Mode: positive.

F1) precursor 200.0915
84.0459:204 85.0275:36 98.0584:31 108.0816:131[C7H10N+ loss of C2H4O4] 110.0607:41[C6H8NO+ loss of C3H6O3] 124.0390:53[C6H6NO2+ loss of C3H8O2] 126.0581:56 126.0913:999[C7H12NO+ loss of C2H2O3] 127.0943:70 128.0183:39 130.0512:41 136.0736:31 138.0576:49 139.0591:36 154.0862:801[C8H12NO2+ loss of CH2O2] 155.0911:54
Interpretation: Composition C9H14NO4+; not identified further. A better scan would help confirm this. Estimated probability 0.97. Retention 36 s.

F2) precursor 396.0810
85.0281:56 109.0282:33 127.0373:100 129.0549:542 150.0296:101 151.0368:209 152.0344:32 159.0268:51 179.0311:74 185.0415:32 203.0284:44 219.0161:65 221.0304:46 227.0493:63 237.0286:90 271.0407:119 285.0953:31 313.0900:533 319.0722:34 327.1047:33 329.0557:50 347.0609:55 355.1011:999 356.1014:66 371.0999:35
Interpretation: Fragments with one fitting formula: 150.0296 C6H4N3O2+, 129.0549 C6H9O3+, 85.0281 C4H5O2+. Retention 161 s.

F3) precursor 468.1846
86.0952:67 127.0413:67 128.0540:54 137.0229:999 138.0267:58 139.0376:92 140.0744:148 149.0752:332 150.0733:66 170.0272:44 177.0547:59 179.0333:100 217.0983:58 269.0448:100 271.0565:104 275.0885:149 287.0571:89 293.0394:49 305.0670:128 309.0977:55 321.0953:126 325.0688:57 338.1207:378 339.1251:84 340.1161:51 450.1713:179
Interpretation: Not annotated. Retention 185 s.

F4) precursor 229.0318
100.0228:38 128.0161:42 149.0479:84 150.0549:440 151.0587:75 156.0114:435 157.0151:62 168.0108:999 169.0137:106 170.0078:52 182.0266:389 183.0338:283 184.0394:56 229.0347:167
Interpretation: Composition C7H10NaO7+; not identified further. This ion alone may not settle the call. Some main peaks are unassigned, so the spectrum may be mixed. Retention 29 s.

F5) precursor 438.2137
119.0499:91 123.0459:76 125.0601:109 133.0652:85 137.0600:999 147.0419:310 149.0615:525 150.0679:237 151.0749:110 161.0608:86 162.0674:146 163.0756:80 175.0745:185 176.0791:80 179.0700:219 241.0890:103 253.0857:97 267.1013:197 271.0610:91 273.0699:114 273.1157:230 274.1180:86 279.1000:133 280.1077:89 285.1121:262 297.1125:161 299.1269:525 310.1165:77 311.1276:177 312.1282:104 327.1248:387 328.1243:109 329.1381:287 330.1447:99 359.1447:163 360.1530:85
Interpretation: Fragments with one fitting formula: 137.0600 C8H9O2+, 125.0601 C7H9O2+. Retention 162 s.

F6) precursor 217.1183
84.0442:380[C4H6NO+] 85.0520:33 120.0078:48 126.0923:32 129.0561:53 130.0501:999[C5H8NO3+ loss of C4H9NO] 131.0524:34 132.0442:37 147.0770:116[C5H11N2O3+ loss of C4H6O]
Interpretation: [M+H]+ of C9H16N2O4; a weak lead is butyrylglutamine, CCCC(=O)NC(CCC(N)=O)C(=O)O or something close to it. Class: Carboxylic acids and derivatives. Estimated probability 0.58. Retention 31 s.
Structure candidates for C9H16N2O4 [M+H]+, most likely first: 18% butyrylglutamine, CCCC(=O)NC(CCC(N)=O)C(=O)O; 82% none of these

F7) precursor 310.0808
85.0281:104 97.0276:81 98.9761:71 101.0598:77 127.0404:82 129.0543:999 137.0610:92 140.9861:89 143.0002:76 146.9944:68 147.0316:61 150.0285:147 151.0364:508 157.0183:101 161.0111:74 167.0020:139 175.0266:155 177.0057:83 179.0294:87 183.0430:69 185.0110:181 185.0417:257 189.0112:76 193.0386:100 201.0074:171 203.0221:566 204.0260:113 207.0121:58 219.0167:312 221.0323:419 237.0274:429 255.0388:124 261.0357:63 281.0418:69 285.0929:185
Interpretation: Losses from the precursor: C3H9NO2 to 219.0167. Fragments with one fitting formula: 101.0598 C5H9O2+, 85.0281 C4H5O2+. Retention 46 s.

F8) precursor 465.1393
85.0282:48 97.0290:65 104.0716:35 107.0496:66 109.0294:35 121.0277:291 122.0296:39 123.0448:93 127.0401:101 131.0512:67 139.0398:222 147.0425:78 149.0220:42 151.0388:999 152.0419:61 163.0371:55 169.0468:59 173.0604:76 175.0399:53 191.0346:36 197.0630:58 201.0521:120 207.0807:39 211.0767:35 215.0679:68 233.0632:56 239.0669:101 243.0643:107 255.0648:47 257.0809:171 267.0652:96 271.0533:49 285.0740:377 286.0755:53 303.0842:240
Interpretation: Fragments with one fitting formula: 107.0496 C7H7O+, 97.0290 C5H5O2+. Retention 168 s.

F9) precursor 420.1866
85.0287:50[C4H5O2+] 86.0990:47 91.0545:76[C7H7+] 97.0294:60 105.0706:64[C8H9+] 115.0394:144[C5H7O3+] 127.0394:41[C6H7O3+] 127.0533:51[C10H7+] 133.0644:367[C9H9O+] 134.0694:55 137.0593:999[C8H9O2+] 138.0590:65 145.0485:64[C6H9O4+] 158.0839:51 163.0752:91[C10H11O2+] 165.0896:544 166.0994:82 175.0795:45 181.0848:69[C10H13O3+] 183.1006:251[C10H15O3+] 209.1192:49 221.1162:52[C13H17O3+] 230.1382:119[C11H20NO4+] 257.1389:146[C13H21O5+] 287.0602:42
Interpretation: C18H30NO10+; most likely C18H26O10 as [M+NH4]+. No structure assigned. Estimated probability 0.77. Retention 182 s.

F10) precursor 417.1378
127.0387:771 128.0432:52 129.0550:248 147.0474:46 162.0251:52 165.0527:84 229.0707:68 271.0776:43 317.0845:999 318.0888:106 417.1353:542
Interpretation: Fragments with one fitting formula: 129.0550 C6H9O3+, 127.0387 C6H7O3+. Retention 96 s.

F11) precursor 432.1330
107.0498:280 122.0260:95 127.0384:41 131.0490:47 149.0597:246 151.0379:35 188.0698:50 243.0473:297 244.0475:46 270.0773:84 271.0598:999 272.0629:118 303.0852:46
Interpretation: Fragments with one fitting formula: 107.0498 C7H7O+. Retention 59 s.

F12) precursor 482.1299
123.0434:260[C7H7O2+] 139.0386:81[C7H7O3+] 163.0374:85 179.0318:139 180.0357:50 219.0341:45[C4H11O10+] 231.0390:51 259.0226:52[C13H7O6+] 259.0610:53[C14H11O5+] 271.0601:999[C15H11O5+] 272.0661:284 279.0183:58 279.0475:69 283.0525:44 287.0538:59[C15H11O6+] 311.0490:57 319.0449:141[C15H11O8+] 337.0587:127[C18H11NO6+•] 355.0634:50 385.0985:48 411.0801:43 429.0762:81
Interpretation: C21H24NO12+; most likely C21H20O12 as [M+NH4]+. No structure assigned. Estimated probability 0.83. Retention 114 s.

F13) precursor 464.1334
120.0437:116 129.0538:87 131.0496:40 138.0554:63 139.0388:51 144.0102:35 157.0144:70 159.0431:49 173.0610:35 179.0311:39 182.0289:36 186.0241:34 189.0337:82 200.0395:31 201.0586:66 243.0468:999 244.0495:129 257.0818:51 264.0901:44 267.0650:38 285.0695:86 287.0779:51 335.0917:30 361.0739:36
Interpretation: Tentative formulas, best first: C17H26N3O10S+ (97% of fragment height). Top candidate: [M+H]+ of C17H25N3O10S. Assuming C17H26N3O10S+: peaks explained: 285.0695 C15H13N2O2S+, 264.0901 C10H18NO5S+, 257.0818 C15H13O4+, 201.0586 C9H13O3S+, 159.0431 C10H7O2+, 139.0388 C7H7O3+, 138.0554 C7H8NO2+, 131.0496 C9H7O+, 129.0538 C6H9O3+, 120.0437 C7H6NO+. Retention 63 s.

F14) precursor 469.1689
133.0651:35[C9H9O+] 186.0563:47 271.0614:35 333.0817:36[C13H17O10+] 335.0985:119[C13H19O10+] 337.1247:45[C15H22NaO7+] 467.1520:147 469.1692:999[C20H30NaO11+ (precursor)]
Interpretation: Best ion formula, uncertain: C20H30NaO11+. This ion alone may not settle the call. Estimated probability 0.54. Retention 175 s.

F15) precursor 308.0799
100.0215:584[C4H6NS+] 110.0713:31 118.0336:32 129.0545:60[C6H9O3+] 146.0262:999[C5H8NO2S+] 146.1142:53 147.0300:36 148.0207:100[C8H6NS+] 216.1215:61 262.0721:37
Interpretation: Best ion formula, uncertain: C11H18NO7S+. Estimated probability 0.77. Retention 59 s.

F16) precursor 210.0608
68.9992:115 87.0079:89[C3H3O3+] 111.0079:495[C5H3O3+ loss of CH9NO4] 112.0223:63 115.0021:106[C4H3O4+ loss of C2H9NO3] 129.0184:555[C5H5O4+ loss of CH7NO3] 130.0202:30 139.0020:999 147.0275:67 157.0132:139[C6H5O5+ loss of 2 H2O + NH3]
Interpretation: [M+NH4]+ of C6H8O7, probably Citric acid, O=C(O)CC(O)(CC(=O)O)C(=O)O. Estimated probability 0.79. Retention 21 s.
Structure candidates for C6H8O7 [M+NH4]+, most likely first: 79% Citric acid, O=C(O)CC(O)(CC(=O)O)C(=O)O; 21% none of these

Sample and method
Source given for the study: food metagenome
Acquired on: maXis
Study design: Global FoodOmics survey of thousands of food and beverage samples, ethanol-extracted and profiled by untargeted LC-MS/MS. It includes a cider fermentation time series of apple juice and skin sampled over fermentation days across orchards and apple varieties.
Run details: method: C18 reverse phase, positive ESI, maXis Impact HD; material: food
Title: GFOP - Food - Plate1-26;28
